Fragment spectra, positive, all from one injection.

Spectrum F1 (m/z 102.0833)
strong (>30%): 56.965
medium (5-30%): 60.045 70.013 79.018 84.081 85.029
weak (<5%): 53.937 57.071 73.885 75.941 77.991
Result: Not annotated. Retention time: 287 s.

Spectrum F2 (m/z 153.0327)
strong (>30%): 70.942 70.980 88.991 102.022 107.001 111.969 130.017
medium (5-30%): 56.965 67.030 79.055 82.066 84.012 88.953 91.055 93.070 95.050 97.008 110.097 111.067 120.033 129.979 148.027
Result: Small ions: 91.055 C7H7+, 79.055 C6H7+. Retention time: 287 s.

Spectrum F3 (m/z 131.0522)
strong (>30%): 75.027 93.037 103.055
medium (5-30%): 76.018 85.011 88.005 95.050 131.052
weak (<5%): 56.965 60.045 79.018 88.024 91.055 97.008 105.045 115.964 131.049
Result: Tentative composition C6H11OS+. Retention time: 287 s.
Chance of each structure for C6H10OS [M+H]+: S-[(Z)-but-2-en-2-yl] ethanethioate, CC=C(C)SC(C)=O 7%; 3-ethyl-3-methylthietan-2-one, CCC1(C)CSC1=O 5%; none of these 88%
Assigned peaks: m/z 75.027 C3H7S+ loss of C3H4O; m/z 85.011 C4H5S+ loss of C2H6O; m/z 93.037 C3H9OS+ loss of C3H2; m/z 95.050 C6H7O+ loss of H4S; m/z 131.052 C6H11OS+ precursor

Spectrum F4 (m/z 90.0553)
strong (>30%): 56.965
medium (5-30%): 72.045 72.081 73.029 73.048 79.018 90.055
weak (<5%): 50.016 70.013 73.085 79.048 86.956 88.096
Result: Likely formula C3H7NO2 ([M+H]+, ion C3H8NO2+). Some main peaks are unassigned, so the spectrum may be mixed. Retention time: 287 s.

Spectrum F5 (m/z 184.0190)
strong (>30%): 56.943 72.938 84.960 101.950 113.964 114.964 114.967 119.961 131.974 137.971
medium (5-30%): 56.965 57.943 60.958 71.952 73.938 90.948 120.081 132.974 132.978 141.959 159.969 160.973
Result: Tentative composition C6H11KNOS+. This ion alone may not settle the call. Some main peaks are unassigned, so the spectrum may be mixed. Retention time: 288 s.

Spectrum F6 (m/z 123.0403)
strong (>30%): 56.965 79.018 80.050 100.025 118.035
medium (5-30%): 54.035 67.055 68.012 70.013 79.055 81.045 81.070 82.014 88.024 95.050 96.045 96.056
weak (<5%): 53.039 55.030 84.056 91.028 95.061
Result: Likely magnesium adduct ion: MgC4H7N2O+. A better scan would help confirm this. Retention time: 290 s.

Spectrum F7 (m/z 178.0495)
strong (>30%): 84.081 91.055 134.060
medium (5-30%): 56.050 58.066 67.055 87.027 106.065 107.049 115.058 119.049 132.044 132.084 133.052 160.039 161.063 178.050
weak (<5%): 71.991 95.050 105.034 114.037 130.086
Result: Likely formula C9H7NO3 ([M+H]+, ion C9H8NO3+). Retention time: 291 s.

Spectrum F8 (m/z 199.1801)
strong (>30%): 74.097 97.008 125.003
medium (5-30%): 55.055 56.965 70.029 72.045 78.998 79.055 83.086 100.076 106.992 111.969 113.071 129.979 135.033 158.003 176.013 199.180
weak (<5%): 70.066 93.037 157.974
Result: Likely formula C11H22N2O ([M+H]+, ion C11H23N2O+). Retention time: 291 s.

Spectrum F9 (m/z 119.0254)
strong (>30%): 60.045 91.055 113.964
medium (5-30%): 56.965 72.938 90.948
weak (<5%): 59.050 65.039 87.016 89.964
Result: Unassigned. Retention time: 291 s.

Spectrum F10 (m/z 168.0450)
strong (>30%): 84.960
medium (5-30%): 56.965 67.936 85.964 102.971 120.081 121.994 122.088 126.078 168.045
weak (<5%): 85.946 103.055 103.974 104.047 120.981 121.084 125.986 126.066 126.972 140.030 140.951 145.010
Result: Likely formula C6H11NOS ([M+Na]+, ion C6H11NNaOS+). This ion alone may not settle the call. Retention time: 293 s.

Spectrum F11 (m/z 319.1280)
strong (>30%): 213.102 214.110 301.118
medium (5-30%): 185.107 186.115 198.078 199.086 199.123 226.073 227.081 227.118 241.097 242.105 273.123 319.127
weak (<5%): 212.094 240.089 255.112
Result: Reads as metal adduct ion. Retention time: 293 s.

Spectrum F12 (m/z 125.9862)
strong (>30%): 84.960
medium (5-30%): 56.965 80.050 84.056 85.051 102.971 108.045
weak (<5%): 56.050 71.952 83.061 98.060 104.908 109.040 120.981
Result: Likely calcium adduct ion: CaC3H4NO2+. Retention time: 297 s.

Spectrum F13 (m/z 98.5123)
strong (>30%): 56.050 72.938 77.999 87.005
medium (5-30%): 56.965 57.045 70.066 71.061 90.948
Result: Unknown. Retention time: 297 s.

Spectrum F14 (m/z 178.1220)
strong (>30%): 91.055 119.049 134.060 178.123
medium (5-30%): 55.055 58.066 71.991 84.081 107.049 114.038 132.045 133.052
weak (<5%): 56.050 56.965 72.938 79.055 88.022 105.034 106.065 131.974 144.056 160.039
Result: Likely formula C11H16NO ([M]+, ion C11H16NO+). Retention time: 298 s.
Assigned peaks: m/z 55.055 C4H7+; m/z 58.066 C3H8N+; m/z 84.081 C5H10N+ loss of C6H6O; m/z 91.055 C7H7+ loss of C4H9NO; m/z 106.065 C7H8N+ loss of C4H8O; m/z 107.049 C7H7O+ loss of C4H9N; m/z 119.049 C8H7O+ loss of C3H9N; m/z 134.060 C8H8NO+ loss of C3H8; m/z 178.123 C11H16NO+ precursor

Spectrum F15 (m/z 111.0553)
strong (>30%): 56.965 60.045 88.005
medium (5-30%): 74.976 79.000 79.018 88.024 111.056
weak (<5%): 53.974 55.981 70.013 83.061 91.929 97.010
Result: Tentative composition C5H7N2O+. A better scan would help confirm this. Some main peaks are unassigned, so the spectrum may be mixed. Retention time: 298 s.

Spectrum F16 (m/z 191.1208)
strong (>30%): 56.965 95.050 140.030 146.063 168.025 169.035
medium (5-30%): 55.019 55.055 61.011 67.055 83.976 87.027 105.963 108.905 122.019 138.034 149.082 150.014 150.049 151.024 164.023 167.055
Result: Precursor loses C2H7N to 146.063. Small ions: 55.055 C4H7+. Retention time: 299 s.

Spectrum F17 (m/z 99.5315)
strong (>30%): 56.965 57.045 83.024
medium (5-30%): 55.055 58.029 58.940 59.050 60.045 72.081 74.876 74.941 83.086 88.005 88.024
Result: No confident match or formula. Retention time: 299 s.

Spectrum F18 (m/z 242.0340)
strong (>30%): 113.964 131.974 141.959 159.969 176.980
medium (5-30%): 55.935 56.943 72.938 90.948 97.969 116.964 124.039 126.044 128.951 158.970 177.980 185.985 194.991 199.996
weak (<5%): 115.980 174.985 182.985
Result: Reads as inorganic or metal-containing ion. Retention time: 299 s.

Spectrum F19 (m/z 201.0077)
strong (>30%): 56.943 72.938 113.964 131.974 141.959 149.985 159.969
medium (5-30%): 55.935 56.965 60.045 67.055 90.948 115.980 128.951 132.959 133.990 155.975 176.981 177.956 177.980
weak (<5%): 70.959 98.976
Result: Reads as inorganic or metal-containing ion. Retention time: 300 s.

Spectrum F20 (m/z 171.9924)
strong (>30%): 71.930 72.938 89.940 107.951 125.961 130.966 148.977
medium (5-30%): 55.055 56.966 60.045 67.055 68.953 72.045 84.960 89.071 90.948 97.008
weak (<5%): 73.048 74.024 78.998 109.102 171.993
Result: Reads as inorganic or metal-containing ion. Retention time: 301 s.

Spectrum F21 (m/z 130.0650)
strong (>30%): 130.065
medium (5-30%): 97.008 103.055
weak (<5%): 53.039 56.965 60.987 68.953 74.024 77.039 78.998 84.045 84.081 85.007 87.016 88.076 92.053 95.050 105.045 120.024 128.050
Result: Composition C9H8N+; not identified further. Retention time: 301 s.

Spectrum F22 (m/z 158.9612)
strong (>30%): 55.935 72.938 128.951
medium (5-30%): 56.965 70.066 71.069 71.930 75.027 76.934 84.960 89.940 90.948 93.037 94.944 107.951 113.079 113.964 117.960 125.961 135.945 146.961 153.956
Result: Reads as inorganic or metal-containing ion. Retention time: 303 s.

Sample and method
Organism or sample type: Arabidopsis thaliana
Acquired on: Q Exactive
Study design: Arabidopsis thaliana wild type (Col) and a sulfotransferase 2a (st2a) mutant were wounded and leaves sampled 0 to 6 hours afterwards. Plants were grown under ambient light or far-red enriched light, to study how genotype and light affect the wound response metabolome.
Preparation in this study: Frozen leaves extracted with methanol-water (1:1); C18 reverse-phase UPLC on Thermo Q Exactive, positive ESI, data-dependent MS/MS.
Time: 0 h after wounding
Extract: methanol-water (1:1)
Method: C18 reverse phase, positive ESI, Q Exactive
Material: leaves
Setting: far-red enriched light
Genotype: wild type (Col)
Treatment: wounding
Study: Athaliana WT mutant 0-6h positive mode
